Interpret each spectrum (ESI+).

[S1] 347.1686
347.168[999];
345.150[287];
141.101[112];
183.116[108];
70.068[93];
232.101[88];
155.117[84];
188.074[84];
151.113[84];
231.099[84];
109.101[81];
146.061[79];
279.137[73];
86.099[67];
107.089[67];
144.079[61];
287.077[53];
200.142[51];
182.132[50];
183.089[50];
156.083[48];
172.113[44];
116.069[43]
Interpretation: By mass alone: 109.101 C8H13+. It comes off at 0.9 min.

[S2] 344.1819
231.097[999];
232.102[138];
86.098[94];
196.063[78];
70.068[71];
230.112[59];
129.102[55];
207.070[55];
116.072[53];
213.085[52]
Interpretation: Best ion formula, uncertain: C15H26N3O6+. This spectrum alone may not be enough to confirm it. It comes off at 0.9 min.

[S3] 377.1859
183.114[999] <C9H15N2O2+>;
182.130[671] <C9H16N3O+>;
200.140[350] <C9H18N3O2+>;
150.059[296] <C5H12NO2S+>;
155.118[294];
138.093[293] <C8H12NO+>;
84.046[150];
133.033[123] <C5H9O2S+>;
83.064[98];
184.114[96] <C13H14N+>;
188.070[94];
72.083[93];
210.124[77];
101.072[72] <C4H9N2O+>;
359.178[65] <C15H27N4O4S+>;
120.083[62];
104.055[59];
129.065[59];
102.058[54];
211.110[47] <C10H15N2O3+>;
263.111[46];
132.104[41] <C6H14NO2+>;
243.117[34];
145.048[34];
139.094[33];
189.045[33]
Interpretation: Best ion formula, uncertain: C15H29N4O5S+. Estimated probability 0.58. It comes off at 0.9 min.
Structure candidates for C15H28N4O5S [M+H]+, most likely first: Val-Gln-Met, CSCCC(NC(=O)C(CCC(N)=O)NC(=O)C(N)C(C)C)C(=O)O, p=0.19; Gln-Val-Met, CSCCC(NC(=O)C(NC(=O)C(N)CCC(N)=O)C(C)C)C(=O)O, p=0.09; something else, p=0.72

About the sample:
Source given for the study: food metagenome
Instrument: maXis
Study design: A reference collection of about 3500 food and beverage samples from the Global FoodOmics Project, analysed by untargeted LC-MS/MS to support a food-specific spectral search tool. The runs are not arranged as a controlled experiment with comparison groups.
This injection: extract: ethanol; material: food and beverage; method: C18 RP-UHPLC, Bruker maXis Impact Q-TOF, positive mode LC-MS/MS
Dataset: Global Foodomics dataset 3500
